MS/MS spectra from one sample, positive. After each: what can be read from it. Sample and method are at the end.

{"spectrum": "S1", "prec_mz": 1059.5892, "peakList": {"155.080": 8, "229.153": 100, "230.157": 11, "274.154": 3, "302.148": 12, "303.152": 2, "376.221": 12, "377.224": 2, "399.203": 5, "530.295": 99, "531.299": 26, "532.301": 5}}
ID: Ion formula C54H79N10O12+; adduct and structure open. Retention 260 s.

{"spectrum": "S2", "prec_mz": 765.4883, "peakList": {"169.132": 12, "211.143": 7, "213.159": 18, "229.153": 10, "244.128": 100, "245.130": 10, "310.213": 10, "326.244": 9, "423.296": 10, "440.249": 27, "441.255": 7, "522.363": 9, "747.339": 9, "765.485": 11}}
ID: C37H65N8O9+; most likely C37H64N8O9 as [M+H]+. No structure assigned. Retention 262 s.
Peaks:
- 169.132 = C9H17N2O+
- 211.143 = C11H19N2O2+
- 213.159 = C11H21N2O2+
- 765.485 = precursor

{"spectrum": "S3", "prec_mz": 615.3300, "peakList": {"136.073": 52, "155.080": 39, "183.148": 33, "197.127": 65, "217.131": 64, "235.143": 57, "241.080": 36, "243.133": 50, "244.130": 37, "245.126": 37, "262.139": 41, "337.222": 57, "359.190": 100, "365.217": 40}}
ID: No annotation. Retention 263 s.

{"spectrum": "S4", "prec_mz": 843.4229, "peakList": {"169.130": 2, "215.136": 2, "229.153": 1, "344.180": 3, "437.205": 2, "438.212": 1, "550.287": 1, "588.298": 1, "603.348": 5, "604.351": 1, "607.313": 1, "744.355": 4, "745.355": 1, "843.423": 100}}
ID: C38H60N8NaO12+; most likely C38H60N8O12 as [M+Na]+. No structure assigned. This ion alone may not settle the call. Retention 265 s.
Peaks:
- 169.130 = C7H18N2NaO+
- 843.423 = precursor

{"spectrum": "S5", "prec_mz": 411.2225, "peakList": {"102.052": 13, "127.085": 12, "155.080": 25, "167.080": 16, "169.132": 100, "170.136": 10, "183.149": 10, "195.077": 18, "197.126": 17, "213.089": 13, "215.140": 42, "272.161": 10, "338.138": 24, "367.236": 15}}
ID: Likely Famitinib, CCN(CC)CCN1CCc2[nH]c(C=C3C(=O)Nc4ccc(F)cc43)c(C)c2C1=O (C23H27FN4O2, [M+H]+). A better scan would help confirm this. Retention 267 s.
Peaks:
- 127.085 = C6H11N2O+
- 155.080 = C7H11N2O2+
- 167.080 = C8H11N2O2+
- 169.132 = C9H17N2O+
- 183.149 = C10H19N2O+
- 197.126 = C10H17N2O2+
- 213.089 = C14H13O2+ loss of C9H15FN4
Ranked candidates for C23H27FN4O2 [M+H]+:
- Famitinib, CCN(CC)CCN1CCc2[nH]c(C=C3C(=O)Nc4ccc(F)cc43)c(C)c2C1=O: 74%
- none of these: 26%

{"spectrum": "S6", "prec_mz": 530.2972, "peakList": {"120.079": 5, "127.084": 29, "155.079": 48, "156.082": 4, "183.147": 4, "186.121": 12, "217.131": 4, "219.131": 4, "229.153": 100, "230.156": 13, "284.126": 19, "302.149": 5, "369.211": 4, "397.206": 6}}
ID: [M+H]+ of C27H39N5O6; a weak lead is CCC(C)C(NC(=O)C1CCCN1C(=O)C(Cc1ccccc1)NC(=O)C1CCCN1C(=O)CN)C(=O)O or something close to it. Retention 268 s.
Peaks:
- 186.121 = C8H16N3O2+
- 229.153 = C11H21N2O3+
- 284.126 = C17H18NO3+
- 302.149 = C16H20N3O3+
- 397.206 = C18H29N4O6+ loss of C9H11N
Ranked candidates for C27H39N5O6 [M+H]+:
- CCC(C)C(NC(=O)C1CCCN1C(=O)C(Cc1ccccc1)NC(=O)C1CCCN1C(=O)CN)C(=O)O: 29%
- CC(C)CC(NC(=O)C1CCCN1C(=O)C(Cc1ccccc1)NC(=O)C1CCCN1C(=O)CN)C(=O)O: 17%
- none of these: 54%

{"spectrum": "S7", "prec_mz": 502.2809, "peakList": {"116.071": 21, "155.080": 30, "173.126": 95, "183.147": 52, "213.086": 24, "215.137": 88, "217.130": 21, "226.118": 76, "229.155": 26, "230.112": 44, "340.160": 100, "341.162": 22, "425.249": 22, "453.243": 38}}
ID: By mass alone: 116.071 C5H10NO2+. Retention 271 s.

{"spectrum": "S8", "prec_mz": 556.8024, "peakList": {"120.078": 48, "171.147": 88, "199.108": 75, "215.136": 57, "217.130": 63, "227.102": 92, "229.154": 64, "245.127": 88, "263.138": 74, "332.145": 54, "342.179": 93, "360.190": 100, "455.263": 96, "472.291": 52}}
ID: No annotation. Retention 273 s.

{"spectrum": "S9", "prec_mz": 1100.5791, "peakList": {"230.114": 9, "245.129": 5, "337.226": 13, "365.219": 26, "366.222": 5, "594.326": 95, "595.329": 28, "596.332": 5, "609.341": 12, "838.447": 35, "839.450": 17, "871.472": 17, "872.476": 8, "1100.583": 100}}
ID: Ion formula C55H78N11O13+; adduct and structure open. Retention 278 s.

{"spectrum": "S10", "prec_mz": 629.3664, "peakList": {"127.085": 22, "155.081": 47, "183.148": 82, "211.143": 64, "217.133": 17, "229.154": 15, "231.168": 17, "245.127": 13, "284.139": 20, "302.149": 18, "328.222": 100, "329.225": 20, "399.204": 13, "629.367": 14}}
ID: [M+H]+ of C32H48N6O7; a weak lead is CCC(C)C(NC(=O)C1CCCN1C(=O)C(Cc1ccccc1)NC(=O)C1CCCN1C(=O)CN)C(=O)NC(C(=O)O)C(C)C or something close to it. Retention 279 s.
Peaks:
- 127.085 = C6H11N2O+
- 155.081 = C7H11N2O2+
- 183.148 = C10H19N2O+
- 211.143 = C11H19N2O2+
- 217.133 = C13H17N2O+
- 229.154 = C11H21N2O3+
- 231.168 = C11H23N2O3+
- 245.127 = C14H17N2O2+
- 284.139 = C16H18N3O2+
- 302.149 = C16H20N3O3+
- 328.222 = C16H30N3O4+
- 399.204 = C21H27N4O4+
- 629.367 = precursor
Ranked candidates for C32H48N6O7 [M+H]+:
- CCC(C)C(NC(=O)C1CCCN1C(=O)C(Cc1ccccc1)NC(=O)C1CCCN1C(=O)CN)C(=O)NC(C(=O)O)C(C)C: 42%
- CC(C)CC(NC(=O)C1CCCN1C(=O)C(Cc1ccccc1)NC(=O)C1CCCN1C(=O)CN)C(=O)NC(C(=O)O)C(C)C (in silico): 7%
- none of these: 51%

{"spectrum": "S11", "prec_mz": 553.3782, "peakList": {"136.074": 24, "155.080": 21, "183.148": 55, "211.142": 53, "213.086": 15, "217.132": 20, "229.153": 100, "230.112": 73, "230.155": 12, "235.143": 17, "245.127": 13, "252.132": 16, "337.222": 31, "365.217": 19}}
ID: C28H50N5O6+; most likely C28H49N5O6 as [M+H]+. No structure assigned. What was isolated is the M+1 isotope of that ion. Retention 286 s.

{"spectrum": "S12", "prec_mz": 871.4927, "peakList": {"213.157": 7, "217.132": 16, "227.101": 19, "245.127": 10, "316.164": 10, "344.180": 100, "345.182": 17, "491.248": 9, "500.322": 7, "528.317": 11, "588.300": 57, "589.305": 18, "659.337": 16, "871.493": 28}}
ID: C43H67N8O11+; most likely C43H66N8O11 as [M+H]+. No structure assigned. Retention 287 s.
Peaks:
- 217.132 = C13H17N2O+
- 245.127 = C14H17N2O2+
- 316.164 = C17H22N3O3+
- 871.493 = precursor

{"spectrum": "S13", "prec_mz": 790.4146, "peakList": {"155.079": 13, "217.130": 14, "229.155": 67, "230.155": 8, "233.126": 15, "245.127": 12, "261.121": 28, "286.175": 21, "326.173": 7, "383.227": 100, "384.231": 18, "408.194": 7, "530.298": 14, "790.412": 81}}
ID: Likely CCC(C)C(NC(=O)C1CCCN1C(=O)CNC(=O)C1CCCN1C(=O)C(Cc1ccccc1)NC(=O)C1CCCN1C(=O)C(N)Cc1ccc(O)cc1)C(=O)O or a close isomer (C41H55N7O9, [M+H]+). Retention 287 s.
Peaks:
- 229.155 = C11H21N2O3+
- 233.126 = C13H17N2O2+
- 245.127 = C14H17N2O2+
- 261.121 = C14H17N2O3+
- 790.412 = precursor
Ranked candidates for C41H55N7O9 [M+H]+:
- CCC(C)C(NC(=O)C1CCCN1C(=O)CNC(=O)C1CCCN1C(=O)C(Cc1ccccc1)NC(=O)C1CCCN1C(=O)C(N)Cc1ccc(O)cc1)C(=O)O: 71%
- none of these: 29%

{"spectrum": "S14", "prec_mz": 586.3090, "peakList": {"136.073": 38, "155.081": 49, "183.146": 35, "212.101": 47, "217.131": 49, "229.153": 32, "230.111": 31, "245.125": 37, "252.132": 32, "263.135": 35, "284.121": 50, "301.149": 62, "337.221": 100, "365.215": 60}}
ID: Ion formula probably C26H44N5O10+. This spectrum alone may not be enough to confirm it. Retention 287 s.
Peaks:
- 155.081 = C7H11N2O2+
- 212.101 = C9H14N3O3+
- 229.153 = C11H21N2O3+
- 230.111 = C9H16N3O4+
- 252.132 = C12H18N3O3+
- 284.121 = C12H18N3O5+

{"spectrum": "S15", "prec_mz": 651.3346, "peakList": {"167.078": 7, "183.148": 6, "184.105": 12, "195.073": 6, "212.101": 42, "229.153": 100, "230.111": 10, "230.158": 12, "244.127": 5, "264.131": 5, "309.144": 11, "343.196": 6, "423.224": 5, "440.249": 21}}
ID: C30H47N6O10+; most likely C30H46N6O10 as [M+H]+. No structure assigned. A better scan would help confirm this. Retention 289 s.
Peaks:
- 183.148 = C10H19N2O+
- 212.101 = C9H14N3O3+
- 229.153 = C11H21N2O3+
- 244.127 = C10H18N3O4+

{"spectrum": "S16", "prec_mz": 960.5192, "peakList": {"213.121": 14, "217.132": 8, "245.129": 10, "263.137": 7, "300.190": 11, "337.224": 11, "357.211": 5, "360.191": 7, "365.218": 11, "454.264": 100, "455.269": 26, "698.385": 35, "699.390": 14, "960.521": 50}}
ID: C49H70N9O11+; most likely C49H69N9O11 as [M+H]+. No structure assigned. Retention 291 s.
Peaks:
- 217.132 = C13H17N2O+
- 263.137 = C14H19N2O3+
- 960.521 = precursor

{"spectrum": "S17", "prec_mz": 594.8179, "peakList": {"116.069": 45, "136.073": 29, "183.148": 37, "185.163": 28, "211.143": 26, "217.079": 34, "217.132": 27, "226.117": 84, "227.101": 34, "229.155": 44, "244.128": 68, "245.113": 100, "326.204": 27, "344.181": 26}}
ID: By mass alone: 116.069 C5H10NO2+. Retention 292 s.

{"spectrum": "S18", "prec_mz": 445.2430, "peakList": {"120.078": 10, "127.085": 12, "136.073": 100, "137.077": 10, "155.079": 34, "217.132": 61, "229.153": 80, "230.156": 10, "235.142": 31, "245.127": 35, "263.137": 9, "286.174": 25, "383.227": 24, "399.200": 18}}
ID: Precursor loses C2H6O to 399.200. Candidate ion formulas, none certain: C23H33N4O5+, score 0.10. Retention 293 s.

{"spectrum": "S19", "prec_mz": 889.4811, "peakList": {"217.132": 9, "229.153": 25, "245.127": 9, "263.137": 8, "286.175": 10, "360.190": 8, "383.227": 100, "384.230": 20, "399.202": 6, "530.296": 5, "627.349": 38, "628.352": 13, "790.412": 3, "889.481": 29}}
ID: [M+H]+ of C46H64N8O10; a weak lead is CCC(C)C(NC(=O)C1CCCN1C(=O)CNC(=O)C1CCCN1C(=O)C(Cc1ccccc1)NC(=O)C1CCCN1C(=O)C(Cc1ccc(O)cc1)NC(=O)C(N)C(C)C)C(=O)O or something close to it. Retention 293 s.
Peaks:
- 217.132 = C13H17N2O+
- 245.127 = C14H17N2O2+
- 889.481 = precursor
Ranked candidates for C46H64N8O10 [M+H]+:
- CCC(C)C(NC(=O)C1CCCN1C(=O)CNC(=O)C1CCCN1C(=O)C(Cc1ccccc1)NC(=O)C1CCCN1C(=O)C(Cc1ccc(O)cc1)NC(=O)C(N)C(C)C)C(=O)O: 38%
- none of these: 62%

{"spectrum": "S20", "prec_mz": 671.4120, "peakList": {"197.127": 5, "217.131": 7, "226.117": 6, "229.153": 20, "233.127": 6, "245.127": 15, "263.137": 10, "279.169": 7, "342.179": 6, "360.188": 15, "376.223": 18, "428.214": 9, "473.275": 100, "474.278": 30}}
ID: [M+H]+ of C35H54N6O7; a weak lead is CC(C)CC(NC(=O)C(Cc1ccccc1)NC(=O)C1CCCN1C(=O)C1CCCN1C(=O)C(NC(=O)C(N)C(C)C)C(C)C)C(=O)O or something close to it. Class: Polypeptides. Retention 293 s.
Peaks:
- 197.127 = C10H17N2O2+
- 226.117 = C10H16N3O3+
- 229.153 = C11H21N2O3+
- 233.127 = C13H17N2O2+
- 245.127 = C14H17N2O2+
- 263.137 = C14H19N2O3+
- 279.169 = C15H23N2O3+
- 342.179 = C19H24N3O3+
- 473.275 = C25H37N4O5+ loss of C10H18N2O2
Ranked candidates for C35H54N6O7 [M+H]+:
- CC(C)CC(NC(=O)C(Cc1ccccc1)NC(=O)C1CCCN1C(=O)C1CCCN1C(=O)C(NC(=O)C(N)C(C)C)C(C)C)C(=O)O: 55%
- CCC(C)C(NC(=O)C(Cc1ccccc1)NC(=O)C1CCCN1C(=O)C1CCCN1C(=O)C(NC(=O)C(N)C(C)C)C(C)C)C(=O)O (in silico): 5%
- none of these: 40%

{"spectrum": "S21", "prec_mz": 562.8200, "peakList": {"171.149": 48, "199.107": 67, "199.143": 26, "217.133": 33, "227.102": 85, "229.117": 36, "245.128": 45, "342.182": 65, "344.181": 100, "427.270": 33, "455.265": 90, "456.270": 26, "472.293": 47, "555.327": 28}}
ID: Unassigned. Retention 295 s.

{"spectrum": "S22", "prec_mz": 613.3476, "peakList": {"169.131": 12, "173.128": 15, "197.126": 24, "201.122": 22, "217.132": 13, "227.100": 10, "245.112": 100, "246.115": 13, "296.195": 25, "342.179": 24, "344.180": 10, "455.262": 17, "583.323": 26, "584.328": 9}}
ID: Ion formula probably C29H49N4O10+. Retention 306 s.
Peaks:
- 169.131 = C9H17N2O+
- 173.128 = C8H17N2O2+
- 197.126 = C10H17N2O2+
- 201.122 = C9H17N2O3+
- 217.132 = C13H17N2O+
- 227.100 = C10H15N2O4+
- 245.112 = C10H17N2O5+
- 296.195 = C15H26N3O3+
- 344.180 = C15H26N3O6+
- 455.262 = C24H39O8+ loss of C5H10N4O2

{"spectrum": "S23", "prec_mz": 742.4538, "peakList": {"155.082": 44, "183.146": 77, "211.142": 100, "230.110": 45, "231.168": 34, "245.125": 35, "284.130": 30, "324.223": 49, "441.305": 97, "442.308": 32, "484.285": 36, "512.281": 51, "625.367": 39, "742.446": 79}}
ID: [M+H]+ of C38H59N7O8; a weak lead is CCC(C)C(NC(=O)C(NC(=O)C1CCCN1C(=O)C(Cc1ccccc1)NC(=O)C1CCCN1C(=O)CN)C(C)CC)C(=O)NC(C(=O)O)C(C)C or something close to it. Retention 312 s.
Peaks:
- 155.082 = C7H11N2O2+
- 211.142 = C11H19N2O2+
- 231.168 = C11H23N2O3+
- 324.223 = C12H30N5O5+
- 742.446 = precursor
Ranked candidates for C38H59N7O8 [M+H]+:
- CCC(C)C(NC(=O)C(NC(=O)C1CCCN1C(=O)C(Cc1ccccc1)NC(=O)C1CCCN1C(=O)CN)C(C)CC)C(=O)NC(C(=O)O)C(C)C: 42%
- CCC(C)C(NC(=O)C1CCCN1C(=O)C(Cc1ccccc1)NC(=O)C1CCCN1C(=O)CN)C(=O)NC(CC(C)C)C(=O)NC(C(=O)O)C(C)C: 12%
- none of these: 46%

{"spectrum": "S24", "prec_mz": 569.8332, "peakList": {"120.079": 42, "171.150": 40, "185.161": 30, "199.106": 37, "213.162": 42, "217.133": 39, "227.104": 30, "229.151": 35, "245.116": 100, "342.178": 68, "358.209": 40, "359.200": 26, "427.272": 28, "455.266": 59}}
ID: By mass alone: 171.150 C9H19N2O+. Retention 313 s.

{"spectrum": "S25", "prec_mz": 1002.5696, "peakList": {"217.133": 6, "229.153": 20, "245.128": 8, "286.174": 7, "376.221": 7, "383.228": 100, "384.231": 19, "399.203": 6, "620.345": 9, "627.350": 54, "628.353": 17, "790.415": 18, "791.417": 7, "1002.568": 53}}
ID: C52H76N9O11+; most likely C52H75N9O11 as [M+H]+. No structure assigned. Retention 316 s.
Peaks:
- 217.133 = C13H17N2O+
- 229.153 = C11H21N2O3+
- 1002.568 = precursor

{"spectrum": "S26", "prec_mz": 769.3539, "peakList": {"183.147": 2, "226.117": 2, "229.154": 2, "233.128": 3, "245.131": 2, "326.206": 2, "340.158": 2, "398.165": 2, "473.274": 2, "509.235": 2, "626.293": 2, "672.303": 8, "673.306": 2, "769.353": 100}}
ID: C39H50N6NaO9+; most likely C39H50N6O9 as [M+Na]+. No structure assigned. This ion alone may not settle the call. Retention 317 s.

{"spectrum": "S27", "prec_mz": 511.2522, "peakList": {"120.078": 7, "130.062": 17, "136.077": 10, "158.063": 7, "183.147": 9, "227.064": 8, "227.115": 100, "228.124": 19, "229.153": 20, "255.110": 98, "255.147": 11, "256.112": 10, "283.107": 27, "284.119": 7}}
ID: C27H35N4O6+; most likely C27H34N4O6 as [M+H]+. No structure assigned. A better scan would help confirm this. Retention 327 s.
Peaks:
- 183.147 = C10H19N2O+
- 227.064 = C9H11N2O5+
- 229.153 = C11H21N2O3+
- 255.110 = C15H15N2O2+
- 255.147 = C16H19N2O+
- 283.107 = C16H15N2O3+

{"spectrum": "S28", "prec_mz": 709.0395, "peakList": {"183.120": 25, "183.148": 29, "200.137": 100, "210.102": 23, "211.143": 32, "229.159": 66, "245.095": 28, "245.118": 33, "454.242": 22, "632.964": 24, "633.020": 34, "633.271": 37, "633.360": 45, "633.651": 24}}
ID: No annotation. Retention 339 s.

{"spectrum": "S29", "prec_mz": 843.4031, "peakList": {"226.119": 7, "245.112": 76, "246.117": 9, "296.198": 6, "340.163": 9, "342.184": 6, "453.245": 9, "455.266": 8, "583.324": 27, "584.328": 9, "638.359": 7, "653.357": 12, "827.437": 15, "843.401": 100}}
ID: Ion formula probably C41H56N8NaO10+. This ion alone may not settle the call. Retention 342 s.

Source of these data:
Organism: Staphylococcus aureus
Instrument: impact
Sample: medium: CA-MHB; time: 1.5 h; strain: LAC; method: positive polarity, MS2
Study: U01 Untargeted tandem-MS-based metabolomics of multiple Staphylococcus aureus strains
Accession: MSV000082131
